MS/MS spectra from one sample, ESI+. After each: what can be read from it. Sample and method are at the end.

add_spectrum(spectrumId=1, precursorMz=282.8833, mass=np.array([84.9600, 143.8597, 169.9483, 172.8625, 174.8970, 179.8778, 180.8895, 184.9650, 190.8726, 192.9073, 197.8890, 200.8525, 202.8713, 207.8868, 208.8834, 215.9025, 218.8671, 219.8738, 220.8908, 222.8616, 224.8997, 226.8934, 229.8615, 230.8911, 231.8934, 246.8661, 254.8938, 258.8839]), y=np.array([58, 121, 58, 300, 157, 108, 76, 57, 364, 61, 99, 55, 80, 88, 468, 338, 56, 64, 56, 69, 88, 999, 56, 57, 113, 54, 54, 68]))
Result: Likely inorganic or metal-containing ion. RT = 12.4 min

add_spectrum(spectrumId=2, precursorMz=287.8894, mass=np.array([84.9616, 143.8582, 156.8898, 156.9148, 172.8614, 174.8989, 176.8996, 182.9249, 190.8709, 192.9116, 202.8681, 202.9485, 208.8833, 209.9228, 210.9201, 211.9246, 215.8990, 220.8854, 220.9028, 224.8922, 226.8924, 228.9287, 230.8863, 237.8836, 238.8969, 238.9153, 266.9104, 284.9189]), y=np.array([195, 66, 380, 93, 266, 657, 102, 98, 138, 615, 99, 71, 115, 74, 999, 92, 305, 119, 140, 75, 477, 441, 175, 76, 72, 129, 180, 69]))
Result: Likely inorganic or metal-containing ion. RT = 12.3 min

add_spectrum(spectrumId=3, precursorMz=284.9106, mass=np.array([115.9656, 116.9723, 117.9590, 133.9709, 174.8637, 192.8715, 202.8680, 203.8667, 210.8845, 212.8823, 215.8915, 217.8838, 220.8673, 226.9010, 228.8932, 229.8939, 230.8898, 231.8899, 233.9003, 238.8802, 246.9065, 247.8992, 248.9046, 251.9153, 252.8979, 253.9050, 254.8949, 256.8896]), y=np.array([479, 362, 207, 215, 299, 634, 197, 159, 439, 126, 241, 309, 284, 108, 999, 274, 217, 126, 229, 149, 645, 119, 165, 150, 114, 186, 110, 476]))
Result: Likely inorganic or metal-containing ion. RT = 12.0 min

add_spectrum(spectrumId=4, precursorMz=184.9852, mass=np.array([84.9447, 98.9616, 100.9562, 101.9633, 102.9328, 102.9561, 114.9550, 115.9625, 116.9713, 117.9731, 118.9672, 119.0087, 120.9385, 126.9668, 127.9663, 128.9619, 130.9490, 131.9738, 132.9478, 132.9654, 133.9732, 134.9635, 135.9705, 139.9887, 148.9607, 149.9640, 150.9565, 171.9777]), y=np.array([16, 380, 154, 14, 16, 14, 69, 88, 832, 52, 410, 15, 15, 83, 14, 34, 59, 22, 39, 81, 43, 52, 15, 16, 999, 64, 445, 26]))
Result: Likely inorganic or metal-containing ion. RT = 12.2 min

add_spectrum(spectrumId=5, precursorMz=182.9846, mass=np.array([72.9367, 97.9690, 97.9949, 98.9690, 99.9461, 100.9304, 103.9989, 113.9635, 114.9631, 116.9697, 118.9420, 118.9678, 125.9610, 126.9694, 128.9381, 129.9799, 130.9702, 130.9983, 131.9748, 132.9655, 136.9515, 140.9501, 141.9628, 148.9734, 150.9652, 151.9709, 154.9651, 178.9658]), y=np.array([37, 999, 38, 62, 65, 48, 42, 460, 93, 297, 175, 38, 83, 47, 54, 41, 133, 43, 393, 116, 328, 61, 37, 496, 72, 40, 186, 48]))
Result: Likely inorganic or metal-containing ion. RT = 12.4 min

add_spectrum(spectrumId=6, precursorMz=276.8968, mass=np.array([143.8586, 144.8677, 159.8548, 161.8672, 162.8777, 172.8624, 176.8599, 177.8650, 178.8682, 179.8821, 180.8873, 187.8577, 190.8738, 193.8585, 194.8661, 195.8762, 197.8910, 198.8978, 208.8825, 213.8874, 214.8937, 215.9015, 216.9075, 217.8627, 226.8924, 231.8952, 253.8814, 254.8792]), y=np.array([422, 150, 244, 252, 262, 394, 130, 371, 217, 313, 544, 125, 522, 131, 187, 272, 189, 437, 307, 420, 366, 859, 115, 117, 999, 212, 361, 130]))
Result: Likely inorganic or metal-containing ion. RT = 12.4 min

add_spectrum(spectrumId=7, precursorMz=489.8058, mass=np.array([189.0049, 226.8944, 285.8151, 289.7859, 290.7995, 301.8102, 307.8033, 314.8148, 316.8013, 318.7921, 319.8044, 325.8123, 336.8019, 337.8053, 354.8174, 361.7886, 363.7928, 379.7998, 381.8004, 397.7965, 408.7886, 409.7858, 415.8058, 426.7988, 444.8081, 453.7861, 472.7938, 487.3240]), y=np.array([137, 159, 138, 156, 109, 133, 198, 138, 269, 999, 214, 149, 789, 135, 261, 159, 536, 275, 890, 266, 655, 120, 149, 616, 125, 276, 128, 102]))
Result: Likely inorganic or metal-containing ion. RT = 12.0 min

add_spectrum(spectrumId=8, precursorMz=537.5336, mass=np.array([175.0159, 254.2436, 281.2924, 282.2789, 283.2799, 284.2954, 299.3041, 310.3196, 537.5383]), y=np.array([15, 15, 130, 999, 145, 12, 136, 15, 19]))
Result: [M+H]+ of C34H68N2O2; a weak lead is N-[2-(hexadecanoylamino)ethyl]hexadecanamide, CCCCCCCCCCCCCCCC(=O)NCCNC(=O)CCCCCCCCCCCCCCC or something close to it. Class: Fatty Acyls. RT = 11.3 min.
Peak formulas, by exact mass: m/z 537.5383 C34H69N2O2+ (precursor) | m/z 282.2789 C18H36NO+
Ranked candidates for C34H68N2O2 [M+H]+: 68% N-[2-(hexadecanoylamino)ethyl]hexadecanamide, CCCCCCCCCCCCCCCC(=O)NCCNC(=O)CCCCCCCCCCCCCCC | 32% not listed

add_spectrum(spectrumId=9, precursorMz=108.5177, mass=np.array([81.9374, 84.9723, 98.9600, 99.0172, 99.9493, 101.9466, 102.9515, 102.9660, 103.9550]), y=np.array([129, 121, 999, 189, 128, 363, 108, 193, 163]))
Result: Likely inorganic or metal-containing ion. This scan alone may not settle the call. RT = 12.2 min

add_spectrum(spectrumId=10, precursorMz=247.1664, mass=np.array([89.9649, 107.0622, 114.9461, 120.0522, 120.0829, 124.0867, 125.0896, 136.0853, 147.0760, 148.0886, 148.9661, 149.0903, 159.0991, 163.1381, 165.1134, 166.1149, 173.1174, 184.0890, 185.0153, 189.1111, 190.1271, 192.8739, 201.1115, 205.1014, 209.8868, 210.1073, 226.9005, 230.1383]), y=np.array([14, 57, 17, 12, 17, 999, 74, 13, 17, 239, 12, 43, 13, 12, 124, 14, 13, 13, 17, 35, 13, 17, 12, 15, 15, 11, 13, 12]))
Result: Composition C12H19N6+; not identified further. This scan alone may not settle the call. RT = 12.2 min.
Peak formulas, by exact mass: m/z 165.1134 C8H13N4+ loss of C4H6N2 | m/z 124.0867 C6H10N3+

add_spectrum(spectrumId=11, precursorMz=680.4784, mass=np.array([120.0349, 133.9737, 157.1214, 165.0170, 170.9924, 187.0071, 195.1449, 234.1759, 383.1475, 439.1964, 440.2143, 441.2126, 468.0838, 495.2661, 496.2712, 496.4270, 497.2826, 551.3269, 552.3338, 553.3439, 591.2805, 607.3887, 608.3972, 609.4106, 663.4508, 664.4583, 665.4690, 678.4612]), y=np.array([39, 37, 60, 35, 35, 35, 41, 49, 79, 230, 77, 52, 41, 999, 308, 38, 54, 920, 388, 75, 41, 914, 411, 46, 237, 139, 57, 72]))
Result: [M+NH4]+ of C42H63O4P, probably Tris(2,4-di-tert-butylphenyl)phosphate, CC(C)(C)c1ccc(OP(=O)(Oc2ccc(C(C)(C)C)cc2C(C)(C)C)Oc2ccc(C(C)(C)C)cc2C(C)(C)C)c(C(C)(C)C)c1. Class: Organic phosphoric acids and derivatives. RT = 11.2 min.
Peak formulas, by exact mass: m/z 608.3972 C38H57O4P+• | m/z 607.3887 C38H56O4P+ loss of C4H11N | m/z 553.3439 C34H50O4P+ | m/z 551.3269 C34H48O4P+ | m/z 497.2826 C30H42O4P+ | m/z 495.2661 C30H40O4P+
Ranked candidates for C42H63O4P [M+NH4]+: 79% Tris(2,4-di-tert-butylphenyl)phosphate, CC(C)(C)c1ccc(OP(=O)(Oc2ccc(C(C)(C)C)cc2C(C)(C)C)Oc2ccc(C(C)(C)C)cc2C(C)(C)C)c(C(C)(C)C)c1 | 21% not listed

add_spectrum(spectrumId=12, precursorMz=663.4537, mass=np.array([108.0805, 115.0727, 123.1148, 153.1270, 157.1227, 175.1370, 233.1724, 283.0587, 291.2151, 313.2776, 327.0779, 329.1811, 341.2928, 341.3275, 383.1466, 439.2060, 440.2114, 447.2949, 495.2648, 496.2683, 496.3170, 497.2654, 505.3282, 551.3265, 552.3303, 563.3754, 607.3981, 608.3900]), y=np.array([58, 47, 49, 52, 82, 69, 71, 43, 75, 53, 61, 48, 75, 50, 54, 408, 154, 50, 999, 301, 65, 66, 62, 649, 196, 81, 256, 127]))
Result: [M+H]+ of C42H63O4P, probably Tris(2,4-di-tert-butylphenyl)phosphate, CC(C)(C)c1ccc(OP(=O)(Oc2ccc(C(C)(C)C)cc2C(C)(C)C)Oc2ccc(C(C)(C)C)cc2C(C)(C)C)c(C(C)(C)C)c1. Class: Organic phosphoric acids and derivatives. RT = 11.2 min.
Peak formulas, by exact mass: m/z 551.3265 C34H48O4P+ | m/z 495.2648 C30H40O4P+ | m/z 327.0779 C18H16O4P+ | m/z 153.1270 C10H17O+
Ranked candidates for C42H63O4P [M+H]+: 80% Tris(2,4-di-tert-butylphenyl)phosphate, CC(C)(C)c1ccc(OP(=O)(Oc2ccc(C(C)(C)C)cc2C(C)(C)C)Oc2ccc(C(C)(C)C)cc2C(C)(C)C)c(C(C)(C)C)c1 | 20% not listed

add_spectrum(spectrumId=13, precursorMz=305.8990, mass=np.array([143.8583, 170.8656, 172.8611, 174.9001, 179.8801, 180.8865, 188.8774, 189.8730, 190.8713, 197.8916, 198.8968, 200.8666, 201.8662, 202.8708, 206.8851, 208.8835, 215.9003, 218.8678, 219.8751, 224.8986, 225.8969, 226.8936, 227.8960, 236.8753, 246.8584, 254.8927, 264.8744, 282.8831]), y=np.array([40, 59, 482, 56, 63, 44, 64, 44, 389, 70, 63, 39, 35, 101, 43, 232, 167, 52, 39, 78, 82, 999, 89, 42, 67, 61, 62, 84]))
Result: Likely inorganic or metal-containing ion. RT = 12.3 min

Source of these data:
Source: Homo sapiens
Mass spectrometer: maXis
Method: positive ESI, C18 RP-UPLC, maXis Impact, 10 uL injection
Material: breast milk
Clinical group: healthy
Extract: methanol-water (4:1)
